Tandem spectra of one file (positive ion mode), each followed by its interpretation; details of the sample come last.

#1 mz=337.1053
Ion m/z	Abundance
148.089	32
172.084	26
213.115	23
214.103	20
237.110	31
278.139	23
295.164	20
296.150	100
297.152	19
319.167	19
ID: No confident match or formula. RT = 13.1 min

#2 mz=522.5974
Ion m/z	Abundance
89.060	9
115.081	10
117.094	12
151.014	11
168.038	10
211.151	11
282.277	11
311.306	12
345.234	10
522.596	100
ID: Best ion formula, uncertain: C36H76N+. RT = 8.8 min

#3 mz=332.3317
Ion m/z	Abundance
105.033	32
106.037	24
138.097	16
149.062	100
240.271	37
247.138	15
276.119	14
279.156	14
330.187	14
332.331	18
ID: Best ion formula, uncertain: C23H42N+. Some main peaks are unassigned, so the spectrum may be mixed. RT = 12.9 min

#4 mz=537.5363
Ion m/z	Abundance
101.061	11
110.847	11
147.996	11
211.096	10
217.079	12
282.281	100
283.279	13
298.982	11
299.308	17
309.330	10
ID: Best ion formula, uncertain: C34H69N2O2+. Estimated probability 0.58. RT = 11.8 min.
Annotated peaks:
- 299.308 = C18H39N2O+
- 282.281 = C18H36NO+
- 101.061 = C5H9O2+
Ranked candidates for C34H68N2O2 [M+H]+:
- 0.38 N-[2-(hexadecanoylamino)ethyl]hexadecanamide, CCCCCCCCCCCCCCCC(=O)NCCNC(=O)CCCCCCCCCCCCCCC
- 0.03 2-hexyl-N-[2-(2-hexyldecanoylamino)ethyl]decanamide, CCCCCCCCC(CCCCCC)C(=O)NCCNC(=O)C(CCCCCC)CCCCCCCC
- 0.59 something else

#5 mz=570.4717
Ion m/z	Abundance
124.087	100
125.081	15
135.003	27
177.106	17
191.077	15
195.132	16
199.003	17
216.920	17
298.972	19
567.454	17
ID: Unknown. RT = 10.4 min

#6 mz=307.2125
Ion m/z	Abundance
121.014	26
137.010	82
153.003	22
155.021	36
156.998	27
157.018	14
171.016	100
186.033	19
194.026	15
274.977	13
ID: Unknown. RT = 4.3 min

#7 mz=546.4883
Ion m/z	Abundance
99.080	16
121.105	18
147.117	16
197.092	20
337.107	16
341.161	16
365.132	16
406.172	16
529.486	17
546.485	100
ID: Best ion formula, uncertain: C35H64NO3+. Some main peaks are unassigned, so the spectrum may be mixed. RT = 7.3 min

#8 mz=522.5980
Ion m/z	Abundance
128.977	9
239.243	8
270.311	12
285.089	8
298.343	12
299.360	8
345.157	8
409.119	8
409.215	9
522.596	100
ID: Best ion formula, uncertain: C36H76N+. RT = 9.4 min

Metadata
Instrument: maXis
Study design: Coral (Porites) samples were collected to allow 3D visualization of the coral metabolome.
Run type: blank
Data set: 3D Coral Metabolomics
Keywords: coral
Repository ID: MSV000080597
